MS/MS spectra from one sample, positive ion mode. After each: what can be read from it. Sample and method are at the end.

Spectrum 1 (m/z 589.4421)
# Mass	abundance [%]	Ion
81.0676	5
83.0823	5
86.0588	8
87.0424	9
89.0645	5
97.0644	5	C6H9O+
101.0912	5
111.0163	5
115.0751	13	C6H11O2+
115.1112	52	C7H15O+
117.0898	100	C6H13O2+
131.0700	7	C6H11O3+
133.0831	7
145.1242	6
173.1519	40
175.1331	88	C9H19O3+
199.1700	11	C12H23O2+
204.1535	5
227.2009	33	C14H27O2+
228.1685	6
233.1752	20	C12H25O4+
255.2355	9
256.2347	7
291.2165	26	C15H31O5+
309.2884	5
310.3070	7
311.2942	62	C20H39O2+
349.2618	7
352.2597	12	C21H36O4+•
353.2676	6	C21H37O4+
367.2654	5
558.0260	11
585.9100	9
586.4018	13
586.9236	8
587.4091	40
Call: Tentative composition C36H61O6+. This scan alone may not settle the call. Estimated probability 0.60. Elutes at 516 s.

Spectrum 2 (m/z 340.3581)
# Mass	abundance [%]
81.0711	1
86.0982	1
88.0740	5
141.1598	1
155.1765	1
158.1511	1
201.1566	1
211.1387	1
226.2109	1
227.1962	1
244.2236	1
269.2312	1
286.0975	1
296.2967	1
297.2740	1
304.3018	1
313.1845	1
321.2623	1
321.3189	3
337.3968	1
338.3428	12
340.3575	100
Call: Composition C22H46NO+; not identified further. This scan alone may not settle the call. Elutes at 517 s.

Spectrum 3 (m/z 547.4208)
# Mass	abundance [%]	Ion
131.0701	4
199.1653	3
227.2014	17	C14H27O2+
228.2048	4
311.2944	100	C20H39O2+
312.2993	20
313.3060	6
544.3795	3
Call: Tentative composition C30H59O8+. This scan alone may not settle the call. Estimated probability 0.73. Elutes at 517 s.

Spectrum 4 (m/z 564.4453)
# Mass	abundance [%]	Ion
103.0393	2
111.0607	2
116.9397	2
117.0919	7
131.0693	4	C6H11O3+
133.0864	10
156.1048	2
165.0901	4
175.0949	3
199.1727	3
207.1718	2
209.2289	2
219.1184	3
227.2010	24	C14H27O2+
228.2015	9
255.2274	3
282.2784	11	C18H36NO+
283.2619	7	C18H35O2+
285.1341	2
310.3161	6
311.2940	100	C20H39O2+
312.2989	20
352.2674	2
366.2657	3
399.2304	2
405.3839	2
407.0607	2
548.4221	2
561.2869	3
561.3301	8
561.4005	2
562.3339	7
562.4916	3
564.4421	20	C30H62NO8+ (precursor)
Call: C30H62NO8+; most likely C30H58O8 as [M+NH4]+. No structure assigned. This scan alone may not settle the call. Estimated probability 0.80. Elutes at 517 s.
Structure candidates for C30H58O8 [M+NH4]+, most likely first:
CCCCCCCCCCCCCCCCCC(=O)OCCOCCOCCOCCOCCC(=O)OC: 33%
CCCCCCCCCCCCCCCCCC(=O)OCCOCCOCCOCCOCCOC(C)=O: 8%
something else: 59%

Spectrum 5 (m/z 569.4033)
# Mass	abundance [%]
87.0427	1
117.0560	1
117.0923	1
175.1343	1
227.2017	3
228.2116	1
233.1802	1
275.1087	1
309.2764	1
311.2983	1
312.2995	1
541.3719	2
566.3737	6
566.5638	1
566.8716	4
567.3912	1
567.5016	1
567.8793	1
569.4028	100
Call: Tentative composition C30H58NaO8+. This scan alone may not settle the call. Elutes at 518 s.

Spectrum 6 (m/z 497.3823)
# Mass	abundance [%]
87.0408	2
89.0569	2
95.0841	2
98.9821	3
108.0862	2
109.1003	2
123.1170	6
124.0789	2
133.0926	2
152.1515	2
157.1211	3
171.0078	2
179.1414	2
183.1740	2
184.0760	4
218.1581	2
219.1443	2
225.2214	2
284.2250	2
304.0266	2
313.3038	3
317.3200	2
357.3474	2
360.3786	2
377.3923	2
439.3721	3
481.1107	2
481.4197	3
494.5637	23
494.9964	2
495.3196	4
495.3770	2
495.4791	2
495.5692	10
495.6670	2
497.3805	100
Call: Small ions: 123.1170 C9H15+, 109.1003 C8H13+. Elutes at 518 s.

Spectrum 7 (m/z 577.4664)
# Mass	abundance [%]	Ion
81.0300	2
86.0600	6
89.0590	3
117.0550	3
117.0906	8	C6H13O2+
144.1057	5
175.1366	5
199.1702	14
200.1749	3
202.1443	2
227.2006	8	C14H27O2+
233.1782	4
311.2912	3
339.3263	100	C22H43O2+
340.3309	29
341.3401	3
403.3537	2
559.4674	3
561.5045	3
575.3785	3
575.4111	4
577.4724	9	C32H65O8+ (precursor)
Call: C32H65O8+; most likely C32H64O8 as [M+H]+. No structure assigned. Estimated probability 0.87. Elutes at 520 s.
Structure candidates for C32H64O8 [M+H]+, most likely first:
CCCCCCCCCCCCCCCCCC(=O)OCCCCOCCOCCOCCOCCOCCO: 11%
CCCCCCCCCCCCCCCCCCCC(=O)OCCOCCOCCOCCOCCOCCO (in silico): 10%
something else: 79%

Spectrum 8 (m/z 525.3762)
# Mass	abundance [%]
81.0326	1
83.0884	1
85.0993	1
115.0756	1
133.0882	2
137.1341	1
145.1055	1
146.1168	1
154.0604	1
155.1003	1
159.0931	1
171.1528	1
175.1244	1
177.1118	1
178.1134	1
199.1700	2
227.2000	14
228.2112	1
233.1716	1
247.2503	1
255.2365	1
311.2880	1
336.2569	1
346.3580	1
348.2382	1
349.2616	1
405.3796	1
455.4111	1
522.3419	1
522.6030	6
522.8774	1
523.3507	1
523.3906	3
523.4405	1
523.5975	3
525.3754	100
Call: Composition C28H54NaO7+; not identified further. This ion alone may not settle the call. Elutes at 520 s.

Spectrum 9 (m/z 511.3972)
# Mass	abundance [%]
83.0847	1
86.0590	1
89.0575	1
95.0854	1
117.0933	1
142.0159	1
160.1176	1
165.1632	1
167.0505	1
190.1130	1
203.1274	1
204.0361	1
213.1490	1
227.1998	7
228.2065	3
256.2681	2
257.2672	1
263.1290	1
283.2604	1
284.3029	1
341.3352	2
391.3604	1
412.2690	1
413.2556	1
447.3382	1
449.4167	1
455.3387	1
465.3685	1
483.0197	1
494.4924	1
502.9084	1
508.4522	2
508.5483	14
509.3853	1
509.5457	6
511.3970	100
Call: Tentative composition C28H56NaO6+. This scan alone may not settle the call. Elutes at 521 s.

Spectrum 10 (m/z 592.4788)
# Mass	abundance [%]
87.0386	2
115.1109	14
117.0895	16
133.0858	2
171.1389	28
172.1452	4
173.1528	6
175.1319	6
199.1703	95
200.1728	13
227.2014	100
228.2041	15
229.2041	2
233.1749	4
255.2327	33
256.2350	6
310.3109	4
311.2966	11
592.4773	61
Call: Tentative composition C32H66NO8+. This ion alone may not settle the call. Elutes at 522 s.

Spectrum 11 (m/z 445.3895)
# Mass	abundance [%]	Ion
89.0591	3
109.1016	3
111.1173	2
117.0927	4
133.0862	2
143.0811	2
149.0442	3
179.0637	2
191.0019	3
195.1201	2
217.1860	3
225.0401	6
229.1142	2
239.1388	2
243.1226	3
245.2234	2
247.2437	2
255.2377	3
269.1501	2
303.0815	3
339.2846	6
339.3254	100	C22H43O2+
340.3306	24
341.0226	3
342.2007	3
359.0235	2
359.2556	3
368.7102	2
399.3547	2
411.1176	3
425.3776	2
428.3761	5
429.0891	4
443.3267	10
443.3538	8
443.4643	4
Call: Tentative composition C26H53O5+. Estimated probability 0.63. Elutes at 522 s.
Structure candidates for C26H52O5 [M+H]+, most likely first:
2-[2-(2-hydroxyethoxy)ethoxy]ethyl icosanoate, CCCCCCCCCCCCCCCCCCCC(=O)OCCOCCOCCO: 18%
2-[2-(2-hydroxyethoxy)ethoxy]ethyl 2,2-dihexyloctanoate, CCCCCCC(CCCCCC)(CCCCCC)C(=O)OCCOCCOCCO: 11%
CCCCC(CC)CC(CC)(CC(CC)CCCC)C(=O)OCCOCCOCCO: 9%
2-[2-[2-(2-octadec-1-enoxyethoxy)ethoxy]ethoxy]ethanol, CCCCCCCCCCCCCCCCC=COCCOCCOCCOCCO: 5%
something else: 57%

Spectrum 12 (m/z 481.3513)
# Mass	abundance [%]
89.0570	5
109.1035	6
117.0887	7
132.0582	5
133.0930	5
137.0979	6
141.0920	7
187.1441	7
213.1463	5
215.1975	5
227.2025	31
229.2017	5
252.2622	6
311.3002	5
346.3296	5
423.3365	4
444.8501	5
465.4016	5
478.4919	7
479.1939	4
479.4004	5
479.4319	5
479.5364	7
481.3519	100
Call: Tentative composition C26H50NaO6+. This ion alone may not settle the call. Elutes at 523 s.

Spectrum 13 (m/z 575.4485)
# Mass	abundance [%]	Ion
171.1378	76	C10H19O2+
172.1415	10
175.1336	4
199.1693	36	C12H23O2+
200.1716	7
227.2012	34	C14H27O2+
228.2017	6
255.2322	100	C16H31O2+
256.2359	13
311.2964	4
559.4812	3
572.4081	6
573.4089	2
575.4487	2	C32H63O8+ (precursor)
Call: Tentative composition C32H63O8+. Estimated probability 0.64. Elutes at 524 s.
Structure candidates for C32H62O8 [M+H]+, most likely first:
CCCCCCCCCCCCCC(=O)OCCOCCOCCOCCOCCOC(=O)CCCCCCC (in silico): 16%
something else: 84%

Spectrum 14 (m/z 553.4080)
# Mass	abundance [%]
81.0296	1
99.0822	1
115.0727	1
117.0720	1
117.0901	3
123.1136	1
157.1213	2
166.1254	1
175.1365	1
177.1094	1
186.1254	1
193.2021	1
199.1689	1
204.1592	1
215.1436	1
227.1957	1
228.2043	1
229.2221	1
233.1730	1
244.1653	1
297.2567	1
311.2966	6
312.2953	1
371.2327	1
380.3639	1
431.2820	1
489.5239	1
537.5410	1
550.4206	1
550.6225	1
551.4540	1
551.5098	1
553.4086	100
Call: Tentative composition C30H58NaO7+. This ion alone may not settle the call. Elutes at 525 s.

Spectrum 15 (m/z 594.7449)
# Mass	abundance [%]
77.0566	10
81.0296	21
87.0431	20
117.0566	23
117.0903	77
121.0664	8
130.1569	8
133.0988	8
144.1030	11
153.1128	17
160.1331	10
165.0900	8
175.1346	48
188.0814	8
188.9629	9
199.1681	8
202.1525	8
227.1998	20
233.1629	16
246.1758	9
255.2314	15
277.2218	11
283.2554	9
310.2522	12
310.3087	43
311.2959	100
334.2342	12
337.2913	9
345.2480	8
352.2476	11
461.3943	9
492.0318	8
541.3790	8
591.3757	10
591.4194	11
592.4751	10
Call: Small ions: 160.1331 C8H18NO2+, 153.1128 C7H13N4+, 87.0431 C4H7O2+. Elutes at 526 s.

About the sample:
Sample origin: Homo sapiens
MS platform: maXis
Study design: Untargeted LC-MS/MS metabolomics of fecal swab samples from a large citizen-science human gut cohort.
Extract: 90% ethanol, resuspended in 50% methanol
Material: feces
Clinical group: healthy
Dataset: AmericanGut3K dataset
Tags: Fecal
MassIVE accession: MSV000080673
